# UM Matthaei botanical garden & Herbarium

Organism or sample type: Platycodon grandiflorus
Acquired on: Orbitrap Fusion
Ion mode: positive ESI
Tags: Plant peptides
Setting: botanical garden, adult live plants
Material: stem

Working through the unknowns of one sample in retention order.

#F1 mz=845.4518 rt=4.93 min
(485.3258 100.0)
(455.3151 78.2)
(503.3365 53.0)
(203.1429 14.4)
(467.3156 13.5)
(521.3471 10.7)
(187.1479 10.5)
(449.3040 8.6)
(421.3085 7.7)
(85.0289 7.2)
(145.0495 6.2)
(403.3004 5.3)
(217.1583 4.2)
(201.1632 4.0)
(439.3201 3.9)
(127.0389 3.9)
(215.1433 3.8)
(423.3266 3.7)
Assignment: Tentatively CC1(C)CCC2(C(=O)O)C(O)CC3(C)C(=CCC4C5(C)CC(O)C(OC6OC(CO)C(O)C(O)C6OC6OC(CO)C(O)C(O)C6O)C(CO)(CO)C5CCC43C)C2C1 or a related isomer (C42H68O17, [M+H]+). Class: Prenol lipids.
Annotated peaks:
  85.0289 = C4H5O2+
  145.0495 = C6H9O4+
  187.1479 = C14H19+
  201.1632 = C15H21+
  203.1429 = C14H19O+
  217.1583 = C15H21O+
  403.3004 = C29H39O+
  421.3085 = C29H41O2+
  449.3040 = C30H41O3+
  455.3151 = C29H43O4+
  467.3156 = C30H43O4+
  485.3258 = C30H45O5+
  503.3365 = C30H47O6+
  521.3471 = C30H49O7+
Ranked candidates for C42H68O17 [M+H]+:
  Platycoside K, CC1(C)CCC2(C(=O)O)C(O)CC3(C)C(=CCC4C5(C)CC(O)C(OC6OC(CO)C(O)C(OC7OC(CO)C(O)C(O)C7O)C6O)C(CO)(CO)C5CCC43C)C2C1 0.24
  CC1(C)CCC2(C(=O)O)C(O)CC3(C)C(=CCC4C5(C)CC(O)C(OC6OC(CO)C(O)C(O)C6OC6OC(CO)C(O)C(O)C6O)C(CO)(CO)C5CCC43C)C2C1 0.07
  other 0.69

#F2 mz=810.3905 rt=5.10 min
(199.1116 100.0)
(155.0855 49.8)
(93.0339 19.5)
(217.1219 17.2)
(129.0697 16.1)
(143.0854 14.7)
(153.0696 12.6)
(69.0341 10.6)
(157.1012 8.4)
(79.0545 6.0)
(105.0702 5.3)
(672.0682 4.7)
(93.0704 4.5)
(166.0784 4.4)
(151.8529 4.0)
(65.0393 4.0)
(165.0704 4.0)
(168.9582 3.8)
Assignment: By mass alone: 157.1012 C12H13+, 155.0855 C12H11+, 143.0854 C11H11+, 129.0697 C10H9+, 105.0702 C8H9+, 93.0339 C6H5O+, 79.0545 C6H7+, 69.0341 C4H5O+.

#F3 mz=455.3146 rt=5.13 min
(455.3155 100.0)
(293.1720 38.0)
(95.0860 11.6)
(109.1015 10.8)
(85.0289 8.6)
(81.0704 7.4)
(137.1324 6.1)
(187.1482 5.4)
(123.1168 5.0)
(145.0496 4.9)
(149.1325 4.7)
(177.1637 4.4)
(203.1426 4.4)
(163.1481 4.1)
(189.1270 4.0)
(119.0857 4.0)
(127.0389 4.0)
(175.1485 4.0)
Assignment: By mass alone: 163.1481 C12H19+, 149.1325 C11H17+, 137.1324 C10H17+, 127.0389 C6H7O3+, 123.1168 C9H15+, 119.0857 C9H11+, 109.1015 C8H13+, 95.0860 C7H11+, 85.0289 C4H5O2+, 81.0704 C6H9+.

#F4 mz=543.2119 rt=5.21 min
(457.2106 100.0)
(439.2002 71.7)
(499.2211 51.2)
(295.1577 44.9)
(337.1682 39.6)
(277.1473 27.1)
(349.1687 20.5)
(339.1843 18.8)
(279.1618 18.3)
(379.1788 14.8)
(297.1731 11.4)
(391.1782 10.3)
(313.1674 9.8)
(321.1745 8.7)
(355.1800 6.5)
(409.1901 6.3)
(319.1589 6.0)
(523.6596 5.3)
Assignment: Losses from the precursor: CO2 to 499.2211, C3H2O3 to 457.2106.

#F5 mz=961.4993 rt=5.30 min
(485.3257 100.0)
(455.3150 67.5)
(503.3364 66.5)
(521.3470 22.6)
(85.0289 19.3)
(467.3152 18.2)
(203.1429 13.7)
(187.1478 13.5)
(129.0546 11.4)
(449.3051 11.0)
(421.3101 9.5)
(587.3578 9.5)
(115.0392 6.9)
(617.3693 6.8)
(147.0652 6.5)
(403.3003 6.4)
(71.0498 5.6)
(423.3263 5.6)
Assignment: Tentatively Platycoside F, CC1OC(OC2C(OC(=O)C34CCC(C)(C)CC3C3=CCC5C6(C)CC(O)C(OC7OC(CO)C(O)C(O)C7O)C(CO)(CO)C6CCC5(C)C3(C)CC4O)OCC(O)C2O)C(O)C(O)C1O or a related isomer (C47H76O20, [M+H]+).
Annotated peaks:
  71.0498 = C4H7O+
  85.0289 = C4H5O2+
  115.0392 = C5H7O3+
  129.0546 = C6H9O3+
  147.0652 = C6H11O4+
  187.1478 = C14H19+
  203.1429 = C14H19O+
  403.3003 = C29H39O+
  421.3101 = C29H41O2+
  423.3263 = C29H43O2+
  449.3051 = C30H41O3+
  455.3150 = C29H43O4+
  467.3152 = C30H43O4+
  485.3257 = C30H45O5+
  503.3364 = C30H47O6+
  587.3578 = C34H51O8+
  617.3693 = C35H53O9+

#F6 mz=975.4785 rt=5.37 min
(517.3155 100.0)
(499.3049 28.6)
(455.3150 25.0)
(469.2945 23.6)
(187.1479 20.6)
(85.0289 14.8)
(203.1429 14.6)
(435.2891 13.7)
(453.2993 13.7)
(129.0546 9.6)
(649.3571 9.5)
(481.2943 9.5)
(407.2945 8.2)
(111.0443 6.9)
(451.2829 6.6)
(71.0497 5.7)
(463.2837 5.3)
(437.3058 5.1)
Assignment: Ion C47H75O21+, likely [M+H]+ of C47H74O21; structure open. A better scan would help confirm this.
Annotated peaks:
  71.0497 = C4H7O+
  85.0289 = C4H5O2+
  111.0443 = C6H7O2+
  129.0546 = C6H9O3+
  187.1479 = C14H19+
  203.1429 = C14H19O+
  407.2945 = C28H39O2+
  435.2891 = C29H39O3+
  437.3058 = C29H41O3+
  451.2829 = C29H39O4+
  453.2993 = C29H41O4+
  455.3150 = C29H43O4+
  463.2837 = C30H39O4+
  469.2945 = C29H41O5+
  481.2943 = C30H41O5+
  499.3049 = C30H43O6+
  517.3155 = C30H45O7+
  649.3571 = C35H53O11+

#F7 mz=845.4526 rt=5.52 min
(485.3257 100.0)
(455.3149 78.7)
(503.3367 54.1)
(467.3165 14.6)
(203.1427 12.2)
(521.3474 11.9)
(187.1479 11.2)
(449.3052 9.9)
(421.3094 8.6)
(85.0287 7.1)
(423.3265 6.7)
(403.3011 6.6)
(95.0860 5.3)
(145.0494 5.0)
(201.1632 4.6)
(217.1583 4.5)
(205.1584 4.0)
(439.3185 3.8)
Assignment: Tentatively CC1(C)CCC2(C(=O)O)C(O)CC3(C)C(=CCC4C5(C)CC(O)C(OC6OC(CO)C(O)C(O)C6OC6OC(CO)C(O)C(O)C6O)C(CO)(CO)C5CCC43C)C2C1 or a related isomer (C42H68O17, [M+H]+).
Annotated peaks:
  85.0287 = C4H5O2+
  95.0860 = C7H11+
  145.0494 = C6H9O4+
  187.1479 = C14H19+
  201.1632 = C15H21+
  203.1427 = C14H19O+
  217.1583 = C15H21O+
  403.3011 = C29H39O+
  421.3094 = C29H41O2+
  423.3265 = C29H43O2+
  449.3052 = C30H41O3+
  455.3149 = C29H43O4+
  467.3165 = C30H43O4+
  485.3257 = C30H45O5+
  503.3367 = C30H47O6+
  521.3474 = C30H49O7+
Ranked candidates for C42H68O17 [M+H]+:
  Platycoside K, CC1(C)CCC2(C(=O)O)C(O)CC3(C)C(=CCC4C5(C)CC(O)C(OC6OC(CO)C(O)C(OC7OC(CO)C(O)C(O)C7O)C6O)C(CO)(CO)C5CCC43C)C2C1 0.24
  CC1(C)CCC2(C(=O)O)C(O)CC3(C)C(=CCC4C5(C)CC(O)C(OC6OC(CO)C(O)C(O)C6OC6OC(CO)C(O)C(O)C6O)C(CO)(CO)C5CCC43C)C2C1 0.07
  other 0.69

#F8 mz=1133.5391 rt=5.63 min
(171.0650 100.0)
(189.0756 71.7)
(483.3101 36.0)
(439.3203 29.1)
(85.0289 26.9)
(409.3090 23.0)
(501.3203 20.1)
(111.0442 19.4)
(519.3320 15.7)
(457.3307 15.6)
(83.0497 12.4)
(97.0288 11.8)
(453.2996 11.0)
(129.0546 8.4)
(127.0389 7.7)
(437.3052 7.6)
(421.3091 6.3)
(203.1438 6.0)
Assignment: Tentatively Ageratoside A4, CC(=O)OC1C(C)OC(OC2C(OC(=O)C34CCC(C)(C)CC3C3=CCC5C6(C)CC(O)C(OC7OC(CO)C(O)C(O)C7O)C(C)(C(=O)O)C6CCC5(C)C3(C)CC4O)OCC(O)C2O)C(O)C1OC1OCC(O)C(O)C1O or a related isomer (C54H84O25, [M+H]+).
Annotated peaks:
  83.0497 = C5H7O+
  85.0289 = C4H5O2+
  97.0288 = C5H5O2+
  111.0442 = C6H7O2+
  127.0389 = C6H7O3+
  129.0546 = C6H9O3+
  171.0650 = C8H11O4+
  189.0756 = C8H13O5+
  203.1438 = C14H19O+
  409.3090 = C28H41O2+
  421.3091 = C29H41O2+
  437.3052 = C29H41O3+
  439.3203 = C29H43O3+
  453.2996 = C29H41O4+
  457.3307 = C29H45O4+
  483.3101 = C30H43O5+
  501.3203 = C30H45O6+
  519.3320 = C30H47O7+

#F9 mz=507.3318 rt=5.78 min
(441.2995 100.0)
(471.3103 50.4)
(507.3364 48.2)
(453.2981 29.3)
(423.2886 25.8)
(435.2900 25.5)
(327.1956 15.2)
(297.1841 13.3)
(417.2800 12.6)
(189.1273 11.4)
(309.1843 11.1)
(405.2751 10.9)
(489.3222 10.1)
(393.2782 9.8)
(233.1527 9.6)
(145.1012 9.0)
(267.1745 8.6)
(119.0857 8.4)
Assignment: Ion C29H47O7+, likely [M+H]+ of C29H46O7; structure open.
Annotated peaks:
  119.0857 = C9H11+
  145.1012 = C11H13+
  189.1273 = C13H17O+
  233.1527 = C15H21O2+
  267.1745 = C19H23O+
  393.2782 = C27H37O2+
  417.2800 = C29H37O2+
  423.2886 = C28H39O3+
  435.2900 = C29H39O3+
  441.2995 = C28H41O4+
  453.2981 = C29H41O4+
  471.3103 = C29H43O5+
  489.3222 = C29H45O6+
  507.3364 = C29H47O7+ precursor

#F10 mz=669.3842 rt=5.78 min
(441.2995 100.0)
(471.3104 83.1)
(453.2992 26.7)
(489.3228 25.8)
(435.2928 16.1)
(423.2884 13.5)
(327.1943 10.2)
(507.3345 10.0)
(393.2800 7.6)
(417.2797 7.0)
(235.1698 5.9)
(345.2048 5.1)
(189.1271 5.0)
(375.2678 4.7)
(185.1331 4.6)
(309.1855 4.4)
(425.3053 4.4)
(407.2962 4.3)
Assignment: Ion C35H57O12+, likely [M+H]+ of C35H56O12; structure open.
Annotated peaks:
  185.1331 = C14H17+
  189.1271 = C13H17O+
  235.1698 = C15H23O2+
  309.1855 = C21H25O2+
  327.1943 = C21H27O3+
  345.2048 = C21H29O4+
  425.3053 = C28H41O3+
  435.2928 = C22H43O8+
  441.2995 = C28H41O4+
  471.3104 = C29H43O5+
  489.3228 = C29H45O6+
